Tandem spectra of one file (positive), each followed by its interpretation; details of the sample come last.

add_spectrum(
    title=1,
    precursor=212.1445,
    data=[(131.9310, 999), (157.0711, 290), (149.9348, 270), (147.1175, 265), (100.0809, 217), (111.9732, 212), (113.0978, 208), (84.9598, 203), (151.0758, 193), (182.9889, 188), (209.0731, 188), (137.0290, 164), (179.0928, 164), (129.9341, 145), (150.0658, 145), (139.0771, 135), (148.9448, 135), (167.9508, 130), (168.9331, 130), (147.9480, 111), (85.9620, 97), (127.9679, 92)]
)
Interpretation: Formula: undetermined. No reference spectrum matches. RT 591 s.

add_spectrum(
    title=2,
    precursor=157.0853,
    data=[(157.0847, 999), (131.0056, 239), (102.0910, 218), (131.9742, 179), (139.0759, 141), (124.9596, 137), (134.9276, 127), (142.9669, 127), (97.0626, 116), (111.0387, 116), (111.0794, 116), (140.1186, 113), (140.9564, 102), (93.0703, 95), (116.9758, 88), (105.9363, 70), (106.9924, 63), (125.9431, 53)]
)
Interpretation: Precursor loses H2O to 139.0759, CH2O2 + H2O to 93.0703. Formula: undetermined. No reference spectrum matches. RT 514 s.

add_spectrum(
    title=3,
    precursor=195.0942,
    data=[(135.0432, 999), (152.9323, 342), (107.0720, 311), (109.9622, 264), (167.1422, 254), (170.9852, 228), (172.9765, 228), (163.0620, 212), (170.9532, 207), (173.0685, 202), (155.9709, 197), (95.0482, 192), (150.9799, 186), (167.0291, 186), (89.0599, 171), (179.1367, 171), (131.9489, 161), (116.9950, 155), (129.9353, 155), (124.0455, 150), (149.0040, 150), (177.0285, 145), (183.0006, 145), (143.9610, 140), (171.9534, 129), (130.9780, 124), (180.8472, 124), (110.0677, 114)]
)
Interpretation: Formula: undetermined. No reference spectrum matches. RT 521 s.

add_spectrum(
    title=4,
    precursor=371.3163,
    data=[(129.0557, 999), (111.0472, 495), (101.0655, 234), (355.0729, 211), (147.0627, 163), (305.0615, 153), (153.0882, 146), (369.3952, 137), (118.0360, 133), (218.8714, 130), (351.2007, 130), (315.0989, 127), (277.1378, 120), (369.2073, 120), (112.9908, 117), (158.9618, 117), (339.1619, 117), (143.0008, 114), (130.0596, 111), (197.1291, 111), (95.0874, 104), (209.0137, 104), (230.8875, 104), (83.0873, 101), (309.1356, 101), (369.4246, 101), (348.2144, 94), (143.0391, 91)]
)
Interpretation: Ion formula probably C22H43O4+. Much of the strong signal is not assigned to this ion. RT 738 s.

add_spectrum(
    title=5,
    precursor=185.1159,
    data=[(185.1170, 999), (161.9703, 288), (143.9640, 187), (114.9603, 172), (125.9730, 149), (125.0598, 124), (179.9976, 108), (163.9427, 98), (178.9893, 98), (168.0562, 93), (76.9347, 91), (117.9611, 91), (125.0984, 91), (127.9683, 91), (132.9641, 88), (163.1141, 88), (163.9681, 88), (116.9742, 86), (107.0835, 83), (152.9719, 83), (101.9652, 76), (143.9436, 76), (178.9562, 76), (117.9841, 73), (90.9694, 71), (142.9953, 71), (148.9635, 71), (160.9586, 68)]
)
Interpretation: Formula: undetermined. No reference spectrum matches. RT 677 s.

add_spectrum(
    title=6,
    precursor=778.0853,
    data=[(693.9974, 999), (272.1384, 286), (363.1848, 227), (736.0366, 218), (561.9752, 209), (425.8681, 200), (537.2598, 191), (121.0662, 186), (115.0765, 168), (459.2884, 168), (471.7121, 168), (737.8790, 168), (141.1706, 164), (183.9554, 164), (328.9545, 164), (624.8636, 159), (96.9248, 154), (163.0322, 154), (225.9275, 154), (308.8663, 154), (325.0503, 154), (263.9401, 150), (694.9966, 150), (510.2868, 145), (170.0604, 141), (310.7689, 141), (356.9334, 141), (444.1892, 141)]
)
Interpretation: Formula: undetermined. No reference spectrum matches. RT 613 s.

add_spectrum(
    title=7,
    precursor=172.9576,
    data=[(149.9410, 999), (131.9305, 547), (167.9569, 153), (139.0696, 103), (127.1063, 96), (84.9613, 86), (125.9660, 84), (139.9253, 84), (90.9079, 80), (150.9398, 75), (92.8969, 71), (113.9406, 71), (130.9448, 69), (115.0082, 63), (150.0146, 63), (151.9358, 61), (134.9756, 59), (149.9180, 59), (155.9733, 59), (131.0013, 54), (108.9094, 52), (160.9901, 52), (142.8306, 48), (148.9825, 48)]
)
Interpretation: Likely inorganic or metal-containing ion. RT 573 s.

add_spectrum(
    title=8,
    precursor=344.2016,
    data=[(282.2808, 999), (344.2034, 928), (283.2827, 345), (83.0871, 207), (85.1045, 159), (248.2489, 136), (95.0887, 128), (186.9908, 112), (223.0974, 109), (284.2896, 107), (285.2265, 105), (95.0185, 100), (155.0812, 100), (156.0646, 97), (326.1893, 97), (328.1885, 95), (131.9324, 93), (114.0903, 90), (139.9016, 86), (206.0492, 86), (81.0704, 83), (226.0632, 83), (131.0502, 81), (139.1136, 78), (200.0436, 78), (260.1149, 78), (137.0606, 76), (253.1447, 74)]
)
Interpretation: Formula: undetermined. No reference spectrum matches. RT 617 s.

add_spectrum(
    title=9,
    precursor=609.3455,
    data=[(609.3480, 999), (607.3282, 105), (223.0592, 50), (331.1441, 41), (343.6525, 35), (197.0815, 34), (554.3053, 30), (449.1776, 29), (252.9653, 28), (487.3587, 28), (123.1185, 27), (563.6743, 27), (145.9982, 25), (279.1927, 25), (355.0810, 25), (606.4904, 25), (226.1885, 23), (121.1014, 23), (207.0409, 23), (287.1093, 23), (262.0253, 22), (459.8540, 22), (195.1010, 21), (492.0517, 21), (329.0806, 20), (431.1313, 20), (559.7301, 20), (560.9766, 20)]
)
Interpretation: Formula: undetermined. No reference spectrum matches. RT 724 s.

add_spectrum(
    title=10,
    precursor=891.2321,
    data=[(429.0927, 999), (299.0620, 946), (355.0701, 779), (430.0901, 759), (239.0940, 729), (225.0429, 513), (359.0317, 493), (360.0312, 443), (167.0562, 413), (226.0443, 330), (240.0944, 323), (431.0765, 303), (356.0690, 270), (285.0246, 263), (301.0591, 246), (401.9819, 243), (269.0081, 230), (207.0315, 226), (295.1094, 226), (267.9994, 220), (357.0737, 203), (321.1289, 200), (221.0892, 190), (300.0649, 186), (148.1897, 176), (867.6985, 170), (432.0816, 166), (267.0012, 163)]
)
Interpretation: Ion formula probably C42H44NaO20+. RT 723 s.
Peak assignments: 430.0901: C19H19NaO10+• | 359.0317: C6H15O17+ | 356.0690: C20H13NaO5+• | 355.0701: C15H15O10+ | 301.0591: C12H13O9+ | 285.0246: C9H10NaO9+ | 267.0012: C7H7O11+ | 239.0940: C12H15O5+ | 207.0315: C10H7O5+ | 167.0562: C5H11O6+

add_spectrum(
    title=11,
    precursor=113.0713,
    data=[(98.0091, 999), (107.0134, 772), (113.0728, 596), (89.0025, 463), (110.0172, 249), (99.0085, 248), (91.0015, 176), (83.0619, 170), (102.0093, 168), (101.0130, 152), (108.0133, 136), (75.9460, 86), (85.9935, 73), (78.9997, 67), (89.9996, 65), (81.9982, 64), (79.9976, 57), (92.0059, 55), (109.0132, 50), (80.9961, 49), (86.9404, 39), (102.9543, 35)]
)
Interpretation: Ion formula probably C5H9N2O+. The call may need more than this one scan. Much of the strong signal is not assigned to this ion. RT 724 s.

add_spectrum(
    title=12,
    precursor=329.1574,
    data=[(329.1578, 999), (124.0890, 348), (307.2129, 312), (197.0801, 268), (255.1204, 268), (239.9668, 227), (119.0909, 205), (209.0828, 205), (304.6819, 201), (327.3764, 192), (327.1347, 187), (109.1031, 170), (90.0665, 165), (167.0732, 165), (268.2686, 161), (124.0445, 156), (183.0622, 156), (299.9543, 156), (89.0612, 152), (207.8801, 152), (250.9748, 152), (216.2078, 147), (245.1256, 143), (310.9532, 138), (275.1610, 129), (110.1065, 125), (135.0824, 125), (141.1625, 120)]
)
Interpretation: Formula: undetermined. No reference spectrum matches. RT 698 s.

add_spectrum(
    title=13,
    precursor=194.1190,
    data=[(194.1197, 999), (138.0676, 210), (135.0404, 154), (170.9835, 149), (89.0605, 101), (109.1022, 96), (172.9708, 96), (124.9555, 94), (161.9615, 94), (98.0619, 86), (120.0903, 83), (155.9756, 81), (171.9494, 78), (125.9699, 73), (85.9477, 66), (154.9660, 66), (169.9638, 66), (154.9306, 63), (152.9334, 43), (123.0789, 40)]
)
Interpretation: Formula: undetermined. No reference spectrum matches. RT 697 s.

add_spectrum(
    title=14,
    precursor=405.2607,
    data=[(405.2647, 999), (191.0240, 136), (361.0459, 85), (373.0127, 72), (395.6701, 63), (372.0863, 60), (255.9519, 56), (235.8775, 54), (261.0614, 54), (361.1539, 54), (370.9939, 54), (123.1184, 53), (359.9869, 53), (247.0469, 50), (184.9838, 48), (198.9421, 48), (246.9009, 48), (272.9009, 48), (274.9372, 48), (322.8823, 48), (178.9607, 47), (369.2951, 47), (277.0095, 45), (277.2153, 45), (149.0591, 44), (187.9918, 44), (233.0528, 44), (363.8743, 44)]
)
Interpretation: Ion formula probably C22H38NaO5+. This ion alone may not settle the call. RT 520 s.

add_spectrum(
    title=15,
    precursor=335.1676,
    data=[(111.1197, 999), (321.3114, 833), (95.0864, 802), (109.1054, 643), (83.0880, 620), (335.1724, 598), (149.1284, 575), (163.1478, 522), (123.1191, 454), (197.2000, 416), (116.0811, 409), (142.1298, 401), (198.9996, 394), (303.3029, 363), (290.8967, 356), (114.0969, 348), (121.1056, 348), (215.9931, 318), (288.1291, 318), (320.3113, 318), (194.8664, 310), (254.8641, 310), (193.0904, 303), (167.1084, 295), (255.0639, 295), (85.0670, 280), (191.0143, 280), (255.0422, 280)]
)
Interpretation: Formula: undetermined. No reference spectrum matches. RT 625 s.

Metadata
Species: Mus musculus
MS platform: maXis 4G
Preparation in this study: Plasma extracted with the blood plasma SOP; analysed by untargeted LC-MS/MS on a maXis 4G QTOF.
Sample: group: germ-free mouse
Project: Nobel twin study blood plasma
Tags: blood, serum, twins, NAFLD, Cirrhosis
